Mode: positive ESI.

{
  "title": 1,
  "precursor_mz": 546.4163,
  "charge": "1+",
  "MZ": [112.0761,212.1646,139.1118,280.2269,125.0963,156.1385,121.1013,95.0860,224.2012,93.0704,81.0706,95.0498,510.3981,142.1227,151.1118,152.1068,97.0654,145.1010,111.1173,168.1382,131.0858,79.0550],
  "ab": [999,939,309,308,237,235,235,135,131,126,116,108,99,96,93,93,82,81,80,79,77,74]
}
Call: Fragments: 212.1646 C12H22NO2+, 112.0761 C6H10NO+. Tentative composition C33H56NO5+. Confidence 0.80. Retention time: 7.7 min.

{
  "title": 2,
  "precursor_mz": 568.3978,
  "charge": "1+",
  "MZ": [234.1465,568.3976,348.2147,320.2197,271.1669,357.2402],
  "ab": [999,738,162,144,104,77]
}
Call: Tentative composition C33H55NNaO5+. Another ion of the same compound would help confirm this. Confidence 0.78. Retention time: 7.7 min.

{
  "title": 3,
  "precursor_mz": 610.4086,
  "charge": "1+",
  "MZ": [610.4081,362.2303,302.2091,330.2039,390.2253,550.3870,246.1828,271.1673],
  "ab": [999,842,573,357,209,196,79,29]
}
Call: Tentative composition C35H57NNaO6+. Another ion of the same compound would help confirm this. Confidence 0.79. Retention time: 8.2 min.

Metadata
Species: Stachytarpheta cayennensis
Mass spectrometer: Q Exactive
Method: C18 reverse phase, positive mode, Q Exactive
Latitude and longitude as deposited: 21.64 N, 158.07 W
Extract: methanol-water (4:1)
Material: plant
Project: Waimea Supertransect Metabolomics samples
